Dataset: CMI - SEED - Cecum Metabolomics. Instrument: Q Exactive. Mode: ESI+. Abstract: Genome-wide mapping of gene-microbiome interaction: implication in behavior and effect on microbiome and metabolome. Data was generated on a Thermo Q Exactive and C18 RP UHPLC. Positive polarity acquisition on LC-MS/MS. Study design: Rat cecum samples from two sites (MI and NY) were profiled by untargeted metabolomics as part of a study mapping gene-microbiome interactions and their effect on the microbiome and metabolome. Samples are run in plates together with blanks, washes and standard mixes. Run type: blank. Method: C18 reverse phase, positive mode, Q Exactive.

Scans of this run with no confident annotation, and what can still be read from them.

Spectrum(title=1, pepmass=477.2921, precursor_charge="1+", rt_s=185, masses=[57.070,58.912,165.923,253.042,254.046,309.103,365.168,366.169], heights=[37,5,5,100,7,79,60,11], annotation=["C4H9+","","","","","","C20H27FO3P+",""])
Call: Tentative composition C28H43FO3P+.
Structure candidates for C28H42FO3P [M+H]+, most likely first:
  CC(C)(C)c1ccc(OP(=O)(F)Oc2ccc(C(C)(C)C)cc2C(C)(C)C)c(C(C)(C)C)c1: 35%
  something else: 65%

Spectrum(title=2, pepmass=108.0806, precursor_charge="1+", rt_s=186, masses=[67.055,104.898,108.081], heights=[2,1,100], annotation=["C5H7+","","precursor"])
Call: Ion formula C7H10N+; adduct and structure open. This scan alone may not settle the call.

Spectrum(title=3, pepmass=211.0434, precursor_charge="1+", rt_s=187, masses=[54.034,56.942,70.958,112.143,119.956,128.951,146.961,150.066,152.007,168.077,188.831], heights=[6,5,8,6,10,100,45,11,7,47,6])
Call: Reads as inorganic or metal-containing ion.

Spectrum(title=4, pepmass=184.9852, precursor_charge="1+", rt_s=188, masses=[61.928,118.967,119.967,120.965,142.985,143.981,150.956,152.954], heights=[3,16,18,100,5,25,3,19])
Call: Reads as inorganic or metal-containing ion.

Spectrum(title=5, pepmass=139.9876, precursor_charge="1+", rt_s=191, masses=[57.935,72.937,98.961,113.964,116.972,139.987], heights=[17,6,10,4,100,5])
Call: Reads as inorganic or metal-containing ion.

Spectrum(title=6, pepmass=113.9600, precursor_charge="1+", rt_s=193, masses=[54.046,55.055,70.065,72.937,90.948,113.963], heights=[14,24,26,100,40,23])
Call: Reads as inorganic or metal-containing ion.

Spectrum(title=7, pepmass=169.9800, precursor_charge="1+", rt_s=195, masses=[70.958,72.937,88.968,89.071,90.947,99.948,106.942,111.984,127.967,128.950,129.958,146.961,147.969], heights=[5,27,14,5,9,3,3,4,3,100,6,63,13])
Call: Reads as inorganic or metal-containing ion.

Spectrum(title=8, pepmass=593.5969, precursor_charge="1+", rt_s=199, masses=[309.325,310.309,311.313,327.336,328.341,593.598], heights=[33,100,13,26,3,3], annotation=["C20H41N2+","C20H40NO+","","C20H43N2O+","","precursor"])
Call: [M+H]+ of C38H76N2O2; a weak lead is CCCCCCCCCCCCCCCCCC(=O)NCCNC(=O)CCCCCCCCCCCCCCCCC or something close to it. Likely class: Fatty Acyls.
Structure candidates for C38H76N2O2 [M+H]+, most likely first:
  CCCCCCCCCCCCCCCCCC(=O)NCCNC(=O)CCCCCCCCCCCCCCCCC: 44%
  something else: 56%

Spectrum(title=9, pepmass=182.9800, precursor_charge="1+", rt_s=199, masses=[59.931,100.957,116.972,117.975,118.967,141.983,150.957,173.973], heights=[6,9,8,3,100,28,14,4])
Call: Reads as inorganic or metal-containing ion.

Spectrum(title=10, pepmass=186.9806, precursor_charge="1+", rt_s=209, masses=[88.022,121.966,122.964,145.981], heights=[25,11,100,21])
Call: Reads as inorganic or metal-containing ion.

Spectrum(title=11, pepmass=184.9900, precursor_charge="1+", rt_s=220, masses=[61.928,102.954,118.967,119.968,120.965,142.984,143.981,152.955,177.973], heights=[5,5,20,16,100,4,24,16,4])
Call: Reads as inorganic or metal-containing ion.

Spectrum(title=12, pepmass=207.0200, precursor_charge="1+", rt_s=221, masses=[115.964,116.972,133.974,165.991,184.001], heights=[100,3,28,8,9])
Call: Reads as inorganic or metal-containing ion. This scan alone may not settle the call.

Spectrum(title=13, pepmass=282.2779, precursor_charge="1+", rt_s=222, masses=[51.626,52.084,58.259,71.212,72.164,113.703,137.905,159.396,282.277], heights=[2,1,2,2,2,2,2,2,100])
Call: Tentative composition C18H36NO+. This scan alone may not settle the call.

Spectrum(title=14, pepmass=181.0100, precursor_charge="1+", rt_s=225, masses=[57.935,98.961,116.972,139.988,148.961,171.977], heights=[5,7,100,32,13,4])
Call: Reads as inorganic or metal-containing ion.

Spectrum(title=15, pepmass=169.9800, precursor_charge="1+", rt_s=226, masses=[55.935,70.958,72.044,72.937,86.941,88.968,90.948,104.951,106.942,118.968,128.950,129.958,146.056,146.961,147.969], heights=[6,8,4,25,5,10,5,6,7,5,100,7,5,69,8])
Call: Reads as inorganic or metal-containing ion.

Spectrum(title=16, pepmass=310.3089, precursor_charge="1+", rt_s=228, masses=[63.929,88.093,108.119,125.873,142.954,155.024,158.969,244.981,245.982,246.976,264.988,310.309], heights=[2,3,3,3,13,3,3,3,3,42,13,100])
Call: Tentative composition C20H40NO+. May be an in-source fragment.

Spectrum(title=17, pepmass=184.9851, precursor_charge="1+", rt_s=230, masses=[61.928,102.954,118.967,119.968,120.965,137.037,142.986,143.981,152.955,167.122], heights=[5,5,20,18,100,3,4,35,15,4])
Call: Reads as inorganic or metal-containing ion.

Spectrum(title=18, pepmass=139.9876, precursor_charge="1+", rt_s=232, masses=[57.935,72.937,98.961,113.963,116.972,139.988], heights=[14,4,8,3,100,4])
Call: Reads as inorganic or metal-containing ion.

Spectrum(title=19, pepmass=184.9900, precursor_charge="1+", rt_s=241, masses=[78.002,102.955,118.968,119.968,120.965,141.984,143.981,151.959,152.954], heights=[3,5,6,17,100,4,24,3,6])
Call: Reads as inorganic or metal-containing ion.

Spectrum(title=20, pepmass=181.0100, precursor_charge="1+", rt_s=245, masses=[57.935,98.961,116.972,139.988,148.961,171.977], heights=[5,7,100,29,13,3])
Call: Reads as inorganic or metal-containing ion.

Spectrum(title=21, pepmass=537.5344, precursor_charge="1+", rt_s=247, masses=[281.294,282.278,299.306,385.945,470.485,496.534], heights=[33,100,21,3,3,4], annotation=["C18H37N2+","C18H36NO+","C18H39N2O+","","",""])
Call: [M+H]+ of C34H68N2O2; a weak lead is N-[2-(hexadecanoylamino)ethyl]hexadecanamide, CCCCCCCCCCCCCCCC(=O)NCCNC(=O)CCCCCCCCCCCCCCC or something close to it.
Structure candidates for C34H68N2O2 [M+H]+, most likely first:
  N-[2-(hexadecanoylamino)ethyl]hexadecanamide, CCCCCCCCCCCCCCCC(=O)NCCNC(=O)CCCCCCCCCCCCCCC: 42%
  2-hexyl-N-[2-(2-hexyldecanoylamino)ethyl]decanamide, CCCCCCCCC(CCCCCC)C(=O)NCCNC(=O)C(CCCCCC)CCCCCCCC: 4%
  something else: 54%

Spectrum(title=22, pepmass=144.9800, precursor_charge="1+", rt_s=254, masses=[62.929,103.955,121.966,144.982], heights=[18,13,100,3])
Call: Reads as inorganic or metal-containing ion. This scan alone may not settle the call.

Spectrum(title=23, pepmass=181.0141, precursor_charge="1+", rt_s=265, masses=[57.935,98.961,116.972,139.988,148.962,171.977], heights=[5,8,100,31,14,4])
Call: Reads as inorganic or metal-containing ion.

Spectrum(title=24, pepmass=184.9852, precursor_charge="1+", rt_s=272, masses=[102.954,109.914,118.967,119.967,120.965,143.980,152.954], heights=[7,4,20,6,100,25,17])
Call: Reads as inorganic or metal-containing ion.

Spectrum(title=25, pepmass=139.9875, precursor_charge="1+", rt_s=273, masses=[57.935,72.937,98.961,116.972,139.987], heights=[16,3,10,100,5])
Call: Reads as inorganic or metal-containing ion.
